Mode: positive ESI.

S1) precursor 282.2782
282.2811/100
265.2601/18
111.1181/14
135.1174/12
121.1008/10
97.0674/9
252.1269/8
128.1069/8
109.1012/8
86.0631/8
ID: Tentative composition C18H36NO+. Eluted at 425 s.

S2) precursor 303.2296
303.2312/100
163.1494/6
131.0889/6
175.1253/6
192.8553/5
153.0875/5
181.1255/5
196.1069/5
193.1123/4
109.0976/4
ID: Tentative composition C20H31O2+. A better scan would help confirm this. Eluted at 430 s.

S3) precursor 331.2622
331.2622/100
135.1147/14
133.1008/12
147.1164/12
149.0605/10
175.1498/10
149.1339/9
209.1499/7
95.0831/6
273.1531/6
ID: Peaks explained: 149.0605 C9H9O2+, 147.1164 C11H15+, 133.1008 C10H13+. Ion C22H35O2+, likely [M+H]+ of C22H34O2; structure open. Eluted at 433 s.

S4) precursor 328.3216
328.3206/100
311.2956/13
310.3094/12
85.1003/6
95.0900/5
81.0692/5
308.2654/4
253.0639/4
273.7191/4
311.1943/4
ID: Neutral losses: NH3 to 311.2956, H2O to 310.3094. Fragments: 311.2956 C20H39O2+, 310.3094 C20H40NO+, 85.1003 C6H13+. Tentatively NAE 18:0, CCCCCCCCCCCCCCCCCC(=O)NCCO or a related isomer (C20H41NO2, [M+H]+). Eluted at 439 s.

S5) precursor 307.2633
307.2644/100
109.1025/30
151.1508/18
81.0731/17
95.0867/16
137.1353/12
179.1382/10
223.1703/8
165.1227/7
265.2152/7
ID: Neutral losses: C3H6 to 265.2152. Peaks explained: 265.2152 C17H29O2+, 223.1703 C14H23O2+, 109.1025 C8H13+, 95.0867 C7H11+. Ion formula C20H35O2+; adduct and structure open. Eluted at 442 s.

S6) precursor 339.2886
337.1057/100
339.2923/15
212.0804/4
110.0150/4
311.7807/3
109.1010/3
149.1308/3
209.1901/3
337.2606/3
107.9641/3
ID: Tentative composition C21H39O3+. A better scan would help confirm this. Some main peaks are unassigned, so the spectrum may be mixed. Eluted at 443 s.

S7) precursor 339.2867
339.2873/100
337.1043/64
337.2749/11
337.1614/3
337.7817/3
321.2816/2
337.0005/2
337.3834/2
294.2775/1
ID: Tentative composition C21H39O3+. A better scan would help confirm this. Eluted at 445 s.

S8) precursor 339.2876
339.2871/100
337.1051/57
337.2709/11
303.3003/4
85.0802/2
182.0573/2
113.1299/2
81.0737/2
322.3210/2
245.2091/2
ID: Tentative composition C21H39O3+. A better scan would help confirm this. Eluted at 445 s.

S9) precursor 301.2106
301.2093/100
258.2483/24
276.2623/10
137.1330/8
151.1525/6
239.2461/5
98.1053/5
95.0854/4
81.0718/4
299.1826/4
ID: By mass alone: 137.1330 C10H17+, 95.0854 C7H11+. Formula: undetermined. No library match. Eluted at 448 s.

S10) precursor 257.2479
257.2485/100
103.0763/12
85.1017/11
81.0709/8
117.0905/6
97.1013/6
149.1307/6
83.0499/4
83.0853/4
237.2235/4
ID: Main product ions: 103.0763 C5H11O2+, 85.1017 C6H13+, 81.0709 C6H9+. Ion formula C16H33O2+; adduct and structure open. Eluted at 449 s.

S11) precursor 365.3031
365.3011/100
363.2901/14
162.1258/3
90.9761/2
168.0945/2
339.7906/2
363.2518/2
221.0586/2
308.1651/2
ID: Candidate ion formulas, none certain: C23H41O3+, score 0.21. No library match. Eluted at 451 s.

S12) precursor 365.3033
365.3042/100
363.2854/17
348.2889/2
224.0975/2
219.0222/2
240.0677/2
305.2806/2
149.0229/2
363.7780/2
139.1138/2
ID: Neutral losses: C2H4O2 to 305.2806. Tentative composition C23H41O3+. A better scan would help confirm this. Eluted at 452 s.

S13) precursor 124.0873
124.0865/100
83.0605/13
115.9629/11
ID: Tentative composition C6H10N3+. Eluted at 457 s.

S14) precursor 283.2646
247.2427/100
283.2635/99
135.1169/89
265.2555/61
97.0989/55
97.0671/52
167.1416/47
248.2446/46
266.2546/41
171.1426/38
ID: Neutral losses: H2O to 265.2555, 2 H2O to 247.2427. Ion formula C18H35O2+; adduct and structure open. Some main peaks are unassigned, so the spectrum may be mixed. Eluted at 459 s.

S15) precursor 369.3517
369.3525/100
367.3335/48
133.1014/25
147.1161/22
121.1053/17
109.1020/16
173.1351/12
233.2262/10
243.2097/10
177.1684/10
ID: Main product ions: 147.1161 C11H15+, 133.1014 C10H13+. Ion formula C27H45+; adduct and structure open. Eluted at 468 s.

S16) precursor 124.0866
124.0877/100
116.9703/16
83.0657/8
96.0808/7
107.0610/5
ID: Neutral losses: NH3 to 107.0610. Ion C6H10N3+, likely [M+H]+ of C6H9N3; structure open. Eluted at 471 s.

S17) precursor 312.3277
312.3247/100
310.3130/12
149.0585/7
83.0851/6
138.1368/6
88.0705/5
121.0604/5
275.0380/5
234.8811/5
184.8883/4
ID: Tentative composition C20H42NO+. A better scan would help confirm this. Eluted at 477 s.

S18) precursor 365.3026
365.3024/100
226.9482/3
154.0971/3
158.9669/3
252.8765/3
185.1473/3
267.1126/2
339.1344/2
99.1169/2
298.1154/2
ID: Tentative composition C21H42NaO3+. Another ion of the same compound would help confirm this. Eluted at 480 s.

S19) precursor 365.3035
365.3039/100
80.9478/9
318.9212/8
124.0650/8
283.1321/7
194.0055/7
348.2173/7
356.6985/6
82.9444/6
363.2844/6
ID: Tentative composition C21H42NaO3+. Another ion of the same compound would help confirm this. Eluted at 481 s.

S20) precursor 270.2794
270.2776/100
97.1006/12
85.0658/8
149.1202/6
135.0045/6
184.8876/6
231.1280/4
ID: Ion formula C17H36NO+; adduct and structure open. Eluted at 481 s.

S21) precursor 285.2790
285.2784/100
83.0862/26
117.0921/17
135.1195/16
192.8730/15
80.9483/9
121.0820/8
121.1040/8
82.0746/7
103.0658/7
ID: Ion C18H37O2+, likely [M+H]+ of C18H36O2; structure open. Eluted at 482 s.

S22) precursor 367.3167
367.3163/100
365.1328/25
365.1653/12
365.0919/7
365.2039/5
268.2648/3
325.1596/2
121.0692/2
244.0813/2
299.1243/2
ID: Tentative composition C21H44NaO3+. A better scan would help confirm this. Eluted at 483 s.

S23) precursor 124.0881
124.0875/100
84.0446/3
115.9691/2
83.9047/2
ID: Tentative composition C6H10N3+. A better scan would help confirm this. Eluted at 490 s.

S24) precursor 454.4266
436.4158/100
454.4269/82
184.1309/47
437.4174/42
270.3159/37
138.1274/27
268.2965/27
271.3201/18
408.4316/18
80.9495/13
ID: Neutral losses: H2O to 436.4158. Ion formula C28H56NO3+; adduct and structure open. A better scan would help confirm this. Eluted at 493 s.

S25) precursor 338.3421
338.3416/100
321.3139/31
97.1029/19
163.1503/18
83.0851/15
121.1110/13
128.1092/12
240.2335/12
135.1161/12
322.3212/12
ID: Neutral losses: NH3 to 321.3139. Fragments: 321.3139 C22H41O+, 240.2335 C15H30NO+, 135.1161 C10H15+, 83.0851 C6H11+. Likely the lipid FA 22:1 amide (C22H43NO, [M+H]+). Eluted at 494 s.

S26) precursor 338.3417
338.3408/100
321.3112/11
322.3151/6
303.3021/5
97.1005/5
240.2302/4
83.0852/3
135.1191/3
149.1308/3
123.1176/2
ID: Tentative composition C22H44NO+. A better scan would help confirm this. Eluted at 495 s.

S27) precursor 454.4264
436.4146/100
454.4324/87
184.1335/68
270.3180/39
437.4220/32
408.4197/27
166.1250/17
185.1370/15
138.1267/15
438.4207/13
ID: Neutral losses: H2O to 436.4146, CH2O2 to 408.4197. Formula: undetermined. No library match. Eluted at 495 s.

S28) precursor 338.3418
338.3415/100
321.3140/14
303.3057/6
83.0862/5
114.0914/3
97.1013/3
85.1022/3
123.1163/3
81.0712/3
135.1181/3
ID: Neutral losses: NH3 to 321.3140, H2O + NH3 to 303.3057. Tentatively the lipid FA 22:1 amide (C22H43NO, [M+H]+). Eluted at 497 s.

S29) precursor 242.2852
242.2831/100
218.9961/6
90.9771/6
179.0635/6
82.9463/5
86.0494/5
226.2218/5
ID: Tentative composition C16H36N+. Eluted at 499 s.

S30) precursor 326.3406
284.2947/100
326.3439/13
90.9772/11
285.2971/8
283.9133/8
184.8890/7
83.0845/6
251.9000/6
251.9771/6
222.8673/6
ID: Neutral losses: C3H6 to 284.2947. Tentative composition C21H44NO+. A better scan would help confirm this. Eluted at 501 s.

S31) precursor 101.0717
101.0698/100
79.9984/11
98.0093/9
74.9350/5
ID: Ion formula C4H9N2O+; adduct and structure open. A better scan would help confirm this. Eluted at 506 s.

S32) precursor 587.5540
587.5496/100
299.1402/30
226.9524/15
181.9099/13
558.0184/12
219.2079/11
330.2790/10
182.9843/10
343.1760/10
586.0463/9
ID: Tentative composition C36H72N2NaO2+. Another ion of the same compound would help confirm this. Eluted at 524 s.

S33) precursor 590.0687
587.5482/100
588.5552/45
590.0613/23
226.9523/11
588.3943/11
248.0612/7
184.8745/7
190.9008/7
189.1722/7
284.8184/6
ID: Likely inorganic or metal-containing ion. A better scan would help confirm this. Eluted at 525 s.

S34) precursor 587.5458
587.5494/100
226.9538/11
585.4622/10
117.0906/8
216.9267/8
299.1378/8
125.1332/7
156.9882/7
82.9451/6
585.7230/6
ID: Tentative composition C36H72N2NaO2+. Another ion of the same compound would help confirm this. Eluted at 525 s.

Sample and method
Organism or sample type: Homo sapiens
Acquired on: impact
This injection: extract: ethanol-water (9:1); clinical group: healthy; material: feces; time: day 0; method: C18 reverse phase, ESI positive, Maxis Impact HD
Title: Malawi Legume Study
MassIVE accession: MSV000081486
